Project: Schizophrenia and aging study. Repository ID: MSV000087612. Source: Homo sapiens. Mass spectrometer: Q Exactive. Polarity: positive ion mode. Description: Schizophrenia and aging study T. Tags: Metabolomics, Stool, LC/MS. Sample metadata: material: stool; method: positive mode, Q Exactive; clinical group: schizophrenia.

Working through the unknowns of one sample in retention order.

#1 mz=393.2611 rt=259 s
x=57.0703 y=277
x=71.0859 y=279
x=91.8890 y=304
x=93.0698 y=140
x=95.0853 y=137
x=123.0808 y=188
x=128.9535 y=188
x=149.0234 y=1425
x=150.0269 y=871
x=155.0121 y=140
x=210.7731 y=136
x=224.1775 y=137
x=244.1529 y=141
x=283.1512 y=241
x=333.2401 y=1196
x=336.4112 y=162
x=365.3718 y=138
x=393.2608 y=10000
Tentative composition C21H38NaO5+.

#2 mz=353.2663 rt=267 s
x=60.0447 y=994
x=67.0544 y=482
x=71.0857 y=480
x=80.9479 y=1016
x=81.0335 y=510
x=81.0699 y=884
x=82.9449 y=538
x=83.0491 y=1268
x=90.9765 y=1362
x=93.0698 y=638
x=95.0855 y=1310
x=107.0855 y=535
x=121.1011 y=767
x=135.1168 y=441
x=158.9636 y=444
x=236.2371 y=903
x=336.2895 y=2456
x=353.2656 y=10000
Fragments with one fitting formula: 135.1168 C10H15+, 121.1011 C9H13+, 107.0855 C8H11+, 95.0855 C7H11+, 93.0698 C7H9+, 83.0491 C5H7O+, 81.0699 C6H9+, 81.0335 C5H5O+, 71.0857 C5H11+, 67.0544 C5H7+, 60.0447 C2H6NO+.

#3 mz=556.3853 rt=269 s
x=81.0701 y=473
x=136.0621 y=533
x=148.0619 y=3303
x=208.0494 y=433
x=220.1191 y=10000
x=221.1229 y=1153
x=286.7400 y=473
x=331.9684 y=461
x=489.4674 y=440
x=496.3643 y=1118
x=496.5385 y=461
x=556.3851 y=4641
Losses from the precursor: C2H4O2 to 496.3643. Fragments with one fitting formula: 148.0619 C6H6N5+, 136.0621 C5H6N5+.

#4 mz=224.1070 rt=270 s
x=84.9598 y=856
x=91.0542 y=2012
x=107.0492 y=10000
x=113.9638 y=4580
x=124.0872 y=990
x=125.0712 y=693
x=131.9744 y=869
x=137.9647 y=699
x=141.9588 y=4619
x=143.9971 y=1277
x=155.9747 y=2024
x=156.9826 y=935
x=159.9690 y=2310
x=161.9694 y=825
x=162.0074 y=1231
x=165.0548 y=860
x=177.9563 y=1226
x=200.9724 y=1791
Tentative composition C15H14NO+. Much of the strong signal is not assigned to this ion.

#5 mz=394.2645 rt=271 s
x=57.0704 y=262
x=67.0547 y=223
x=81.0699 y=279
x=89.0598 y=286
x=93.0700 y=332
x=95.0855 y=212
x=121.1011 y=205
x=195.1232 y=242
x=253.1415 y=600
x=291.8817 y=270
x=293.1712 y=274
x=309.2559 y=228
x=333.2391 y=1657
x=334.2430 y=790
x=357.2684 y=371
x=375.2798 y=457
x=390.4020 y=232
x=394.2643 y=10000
C21H38NaO5+; most likely C21H38O5 as [M+Na]+. No structure assigned. What was isolated is the M+1 isotope of that ion.

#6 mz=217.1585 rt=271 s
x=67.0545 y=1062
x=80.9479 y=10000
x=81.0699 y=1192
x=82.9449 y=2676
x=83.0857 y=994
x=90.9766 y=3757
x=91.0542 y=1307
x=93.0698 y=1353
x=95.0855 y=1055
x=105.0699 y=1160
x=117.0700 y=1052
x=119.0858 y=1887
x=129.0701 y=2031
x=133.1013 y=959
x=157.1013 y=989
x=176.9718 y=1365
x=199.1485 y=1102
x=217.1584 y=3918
The ion is C15H21O+. Much of the strong signal is not assigned to this ion.

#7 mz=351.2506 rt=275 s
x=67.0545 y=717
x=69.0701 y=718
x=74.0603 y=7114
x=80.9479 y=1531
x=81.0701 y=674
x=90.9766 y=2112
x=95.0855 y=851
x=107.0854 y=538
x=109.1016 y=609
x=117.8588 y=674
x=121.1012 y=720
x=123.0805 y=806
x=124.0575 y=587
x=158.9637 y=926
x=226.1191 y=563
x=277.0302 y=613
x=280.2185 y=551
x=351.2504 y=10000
Tentative composition C19H36NaO4+. This ion alone may not settle the call.

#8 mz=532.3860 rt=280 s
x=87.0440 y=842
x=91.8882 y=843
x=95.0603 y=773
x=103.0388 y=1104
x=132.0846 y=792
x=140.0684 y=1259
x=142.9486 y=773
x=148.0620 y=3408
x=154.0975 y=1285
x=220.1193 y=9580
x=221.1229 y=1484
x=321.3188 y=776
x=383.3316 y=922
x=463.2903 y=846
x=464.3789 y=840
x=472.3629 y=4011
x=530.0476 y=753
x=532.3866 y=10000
Fragments with one fitting formula: 154.0975 C7H12N3O+, 148.0620 C6H6N5+, 103.0388 C4H7O3+, 95.0603 C5H7N2+, 87.0440 C4H7O2+.

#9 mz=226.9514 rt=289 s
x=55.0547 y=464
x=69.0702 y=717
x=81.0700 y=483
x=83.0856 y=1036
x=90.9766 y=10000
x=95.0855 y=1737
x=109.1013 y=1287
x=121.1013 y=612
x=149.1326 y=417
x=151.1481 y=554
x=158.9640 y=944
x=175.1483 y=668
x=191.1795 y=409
Probably not a sample metabolite as such: salt cluster ion, C3H3O6Na4+.

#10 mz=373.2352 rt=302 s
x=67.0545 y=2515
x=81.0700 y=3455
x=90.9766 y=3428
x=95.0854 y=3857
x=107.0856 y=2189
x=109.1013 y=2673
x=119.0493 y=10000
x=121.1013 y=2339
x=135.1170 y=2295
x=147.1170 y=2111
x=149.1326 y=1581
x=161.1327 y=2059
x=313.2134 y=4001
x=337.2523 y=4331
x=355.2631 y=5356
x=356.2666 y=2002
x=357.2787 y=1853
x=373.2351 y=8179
Losses from the precursor: C2H4O2 to 313.2134. Fragments with one fitting formula: 161.1327 C12H17+, 149.1326 C11H17+, 147.1170 C11H15+, 135.1170 C10H15+, 121.1013 C9H13+, 109.1013 C8H13+, 107.0856 C8H11+, 95.0854 C7H11+, 81.0700 C6H9+, 67.0545 C5H7+.

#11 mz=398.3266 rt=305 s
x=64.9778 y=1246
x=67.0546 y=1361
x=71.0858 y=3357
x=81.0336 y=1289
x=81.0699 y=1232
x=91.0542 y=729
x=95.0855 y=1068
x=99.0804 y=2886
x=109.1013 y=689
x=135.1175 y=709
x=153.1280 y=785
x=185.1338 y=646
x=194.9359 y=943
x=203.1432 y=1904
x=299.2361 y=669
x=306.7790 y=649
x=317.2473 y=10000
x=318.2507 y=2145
C23H44NO4+; most likely C23H40O4 as [M+NH4]+. No structure assigned.
Fragment ions: 317.2473: C21H33O2+; 299.2361: C21H31O+; 203.1432: C14H19O+; 153.1280: C10H17O+; 135.1175: C10H15+; 109.1013: C8H13+; 99.0804: C6H11O+; 95.0855: C7H11+; 91.0542: C7H7+; 81.0699: C6H9+; 81.0336: C5H5O+; 71.0858: C5H11+; 67.0546: C5H7+

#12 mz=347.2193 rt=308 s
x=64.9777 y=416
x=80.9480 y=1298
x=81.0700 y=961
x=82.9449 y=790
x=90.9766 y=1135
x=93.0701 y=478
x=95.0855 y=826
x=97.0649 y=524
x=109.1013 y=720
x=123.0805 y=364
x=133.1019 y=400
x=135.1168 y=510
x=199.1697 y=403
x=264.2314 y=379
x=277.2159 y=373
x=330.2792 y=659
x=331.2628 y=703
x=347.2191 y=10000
Tentative composition C19H32NaO4+. This ion alone may not settle the call.

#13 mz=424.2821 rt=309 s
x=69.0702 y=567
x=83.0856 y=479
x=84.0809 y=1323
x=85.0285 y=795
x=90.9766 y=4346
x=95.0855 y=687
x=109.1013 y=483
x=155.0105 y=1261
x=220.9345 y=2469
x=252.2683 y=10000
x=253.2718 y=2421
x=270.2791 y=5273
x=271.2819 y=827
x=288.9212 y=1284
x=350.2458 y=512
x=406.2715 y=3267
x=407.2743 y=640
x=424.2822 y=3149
Tentative composition C20H43NO6P+. Class: Glycerophospholipids.
Fragment ions: 424.2822: C20H43NO6P+ (precursor); 406.2715: C20H41NO5P+; 350.2458: C17H37NO4P+; 270.2791: C17H36NO+; 252.2683: C17H34N+; 155.0105: C3H8O5P+; 109.1013: C8H13+; 95.0855: C7H11+; 85.0285: C4H5O2+; 84.0809: C5H10N+; 83.0856: C6H11+; 69.0702: C5H9+

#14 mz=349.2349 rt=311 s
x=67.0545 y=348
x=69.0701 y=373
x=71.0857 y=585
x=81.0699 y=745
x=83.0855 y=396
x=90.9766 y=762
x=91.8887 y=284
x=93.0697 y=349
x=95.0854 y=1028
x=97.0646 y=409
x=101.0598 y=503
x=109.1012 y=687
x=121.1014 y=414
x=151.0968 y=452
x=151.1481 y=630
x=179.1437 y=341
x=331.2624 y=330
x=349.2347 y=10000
Tentative composition C19H34NaO4+. This ion alone may not settle the call.
Fragment ions: 349.2347: C19H34NaO4+ (precursor); 179.1437: C12H19O+; 151.1481: C11H19+; 151.0968: C6H15O4+; 121.1014: C9H13+; 109.1012: C8H13+; 101.0598: C5H9O2+; 97.0646: C6H9O+; 95.0854: C7H11+; 93.0697: C7H9+; 83.0855: C6H11+; 81.0699: C6H9+; 71.0857: C5H11+; 69.0701: C5H9+; 67.0545: C5H7+

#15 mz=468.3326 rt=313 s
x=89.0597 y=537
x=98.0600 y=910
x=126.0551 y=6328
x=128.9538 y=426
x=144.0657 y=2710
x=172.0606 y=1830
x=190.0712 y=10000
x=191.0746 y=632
Fragments with one fitting formula: 172.0606 C7H10NO4+, 144.0657 C6H10NO3+, 126.0551 C6H8NO2+, 98.0600 C5H8NO+, 89.0597 C4H9O2+.

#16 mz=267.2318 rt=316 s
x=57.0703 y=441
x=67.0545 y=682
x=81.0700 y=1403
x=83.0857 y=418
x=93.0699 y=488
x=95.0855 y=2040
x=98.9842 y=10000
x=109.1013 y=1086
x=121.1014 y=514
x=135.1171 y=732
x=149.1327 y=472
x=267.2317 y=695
C17H31O2+; most likely C17H30O2 as [M+H]+. No structure assigned. Much of the strong signal is not assigned to this ion.

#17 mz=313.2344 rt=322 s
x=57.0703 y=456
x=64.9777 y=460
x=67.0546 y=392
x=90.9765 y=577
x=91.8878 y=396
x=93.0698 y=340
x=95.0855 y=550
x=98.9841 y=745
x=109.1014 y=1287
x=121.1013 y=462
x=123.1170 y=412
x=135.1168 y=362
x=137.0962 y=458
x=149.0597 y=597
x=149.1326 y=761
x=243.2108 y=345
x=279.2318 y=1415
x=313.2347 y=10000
Fragments with one fitting formula: 109.1014 C8H13+, 95.0855 C7H11+, 93.0698 C7H9+, 67.0546 C5H7+, 57.0703 C4H9+.

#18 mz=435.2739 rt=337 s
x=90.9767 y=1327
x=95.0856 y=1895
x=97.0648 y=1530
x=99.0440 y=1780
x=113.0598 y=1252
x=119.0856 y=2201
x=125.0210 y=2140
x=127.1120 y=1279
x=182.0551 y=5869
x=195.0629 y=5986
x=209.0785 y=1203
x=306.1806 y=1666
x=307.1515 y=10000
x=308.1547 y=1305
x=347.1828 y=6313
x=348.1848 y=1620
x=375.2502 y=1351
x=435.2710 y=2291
C23H40NaO6+; most likely C23H40O6 as [M+Na]+. No structure assigned.
Fragment ions: 435.2710: C23H40NaO6+ (precursor); 375.2502: C21H36NaO4+; 347.1828: C18H28NaO5+; 307.1515: C15H24NaO5+; 209.0785: C9H14NaO4+; 195.0629: C8H12NaO4+; 127.1120: C8H15O+; 125.0210: C4H6NaO3+; 119.0856: C9H11+; 113.0598: C6H9O2+; 99.0440: C5H7O2+; 97.0648: C6H9O+; 95.0856: C7H11+

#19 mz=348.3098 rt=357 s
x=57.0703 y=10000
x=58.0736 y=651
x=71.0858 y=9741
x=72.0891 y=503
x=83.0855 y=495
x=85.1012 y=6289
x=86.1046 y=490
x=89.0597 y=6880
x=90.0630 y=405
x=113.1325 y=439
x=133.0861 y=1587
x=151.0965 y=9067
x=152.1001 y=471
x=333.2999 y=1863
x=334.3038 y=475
C19H42NO4+; most likely C19H38O4 as [M+NH4]+. No structure assigned. Class: Organooxygen compounds.
Fragment ions: 151.0965: C6H15O4+; 113.1325: C8H17+; 85.1012: C6H13+; 83.0855: C6H11+; 71.0858: C5H11+; 57.0703: C4H9+

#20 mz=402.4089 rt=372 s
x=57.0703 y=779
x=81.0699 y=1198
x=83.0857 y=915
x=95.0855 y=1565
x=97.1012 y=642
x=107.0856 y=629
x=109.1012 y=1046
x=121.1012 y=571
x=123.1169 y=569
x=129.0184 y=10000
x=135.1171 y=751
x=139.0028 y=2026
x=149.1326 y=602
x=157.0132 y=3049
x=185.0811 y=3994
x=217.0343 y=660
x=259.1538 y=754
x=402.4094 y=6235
Fragments with one fitting formula: 157.0132 C6H5O5+, 149.1326 C11H17+, 135.1171 C10H15+, 129.0184 C5H5O4+, 123.1169 C9H15+, 121.1012 C9H13+, 109.1012 C8H13+, 107.0856 C8H11+, 97.1012 C7H13+, 95.0855 C7H11+, 83.0857 C6H11+, 81.0699 C6H9+, 57.0703 C4H9+.

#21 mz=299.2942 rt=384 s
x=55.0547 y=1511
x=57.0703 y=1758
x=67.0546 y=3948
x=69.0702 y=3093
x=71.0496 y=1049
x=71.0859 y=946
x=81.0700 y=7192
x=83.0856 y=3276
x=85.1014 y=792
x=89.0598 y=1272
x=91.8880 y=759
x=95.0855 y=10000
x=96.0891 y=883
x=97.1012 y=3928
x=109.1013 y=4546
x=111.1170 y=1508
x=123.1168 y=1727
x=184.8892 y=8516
C19H39O2+; most likely C19H38O2 as [M+H]+. No structure assigned.
Fragment ions: 123.1168: C9H15+; 111.1170: C8H15+; 109.1013: C8H13+; 97.1012: C7H13+; 95.0855: C7H11+; 85.1014: C6H13+; 83.0856: C6H11+; 81.0700: C6H9+; 71.0859: C5H11+; 71.0496: C4H7O+; 69.0702: C5H9+; 67.0546: C5H7+; 57.0703: C4H9+; 55.0547: C4H7+
Chance of each structure for C19H38O2 [M+H]+: nonadec-10-ene-1,2-diol, CCCCCCCCC=CCCCCCCCC(O)CO (7%); 10-hydroxynonadecan-2-one, CCCCCCCCCC(O)CCCCCCCC(C)=O (5%); other (88%)

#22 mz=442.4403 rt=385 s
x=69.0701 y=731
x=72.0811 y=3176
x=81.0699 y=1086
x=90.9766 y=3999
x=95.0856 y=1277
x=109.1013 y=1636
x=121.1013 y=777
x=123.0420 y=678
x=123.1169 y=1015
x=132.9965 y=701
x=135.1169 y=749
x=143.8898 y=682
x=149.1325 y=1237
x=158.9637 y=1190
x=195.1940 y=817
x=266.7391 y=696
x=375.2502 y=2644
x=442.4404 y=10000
Fragments with one fitting formula: 149.1325 C11H17+, 135.1169 C10H15+, 123.1169 C9H15+, 121.1013 C9H13+, 109.1013 C8H13+, 95.0856 C7H11+, 81.0699 C6H9+, 72.0811 C4H10N+, 69.0701 C5H9+.

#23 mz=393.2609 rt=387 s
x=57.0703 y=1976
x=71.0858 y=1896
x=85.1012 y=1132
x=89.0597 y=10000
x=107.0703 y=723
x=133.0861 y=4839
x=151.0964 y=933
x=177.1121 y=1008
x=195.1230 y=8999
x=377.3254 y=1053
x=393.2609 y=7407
C21H38NaO5+; most likely C21H38O5 as [M+Na]+. No structure assigned.
Fragment ions: 393.2609: C21H38NaO5+ (precursor); 195.1230: C8H19O5+; 151.0964: C6H15O4+; 107.0703: C4H11O3+; 85.1012: C6H13+; 71.0858: C5H11+; 57.0703: C4H9+

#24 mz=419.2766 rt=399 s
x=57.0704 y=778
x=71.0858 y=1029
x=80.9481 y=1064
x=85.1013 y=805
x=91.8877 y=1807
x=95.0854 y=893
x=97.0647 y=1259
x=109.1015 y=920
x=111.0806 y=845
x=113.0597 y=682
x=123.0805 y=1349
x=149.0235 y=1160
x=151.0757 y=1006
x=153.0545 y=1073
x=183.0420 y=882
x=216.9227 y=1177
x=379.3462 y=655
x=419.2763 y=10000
Tentative composition C23H40NaO5+. This ion alone may not settle the call.
Fragment ions: 419.2763: C23H40NaO5+ (precursor); 153.0545: C8H9O3+; 151.0757: C9H11O2+; 149.0235: C8H5O3+; 123.0805: C8H11O+; 113.0597: C6H9O2+; 111.0806: C7H11O+; 109.1015: C8H13+; 97.0647: C6H9O+; 95.0854: C7H11+; 85.1013: C6H13+; 71.0858: C5H11+; 57.0704: C4H9+

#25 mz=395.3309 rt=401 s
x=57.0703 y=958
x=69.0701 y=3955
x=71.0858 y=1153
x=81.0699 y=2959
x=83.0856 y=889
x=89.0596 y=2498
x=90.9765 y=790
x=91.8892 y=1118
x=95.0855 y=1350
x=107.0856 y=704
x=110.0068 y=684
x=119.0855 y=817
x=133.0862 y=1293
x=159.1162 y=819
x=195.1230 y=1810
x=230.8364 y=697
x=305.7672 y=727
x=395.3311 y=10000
Fragments with one fitting formula: 133.0862 C6H13O3+, 119.0855 C9H11+, 107.0856 C8H11+, 95.0855 C7H11+, 89.0596 C4H9O2+, 83.0856 C6H11+, 81.0699 C6H9+, 71.0858 C5H11+, 69.0701 C5H9+, 57.0703 C4H9+.
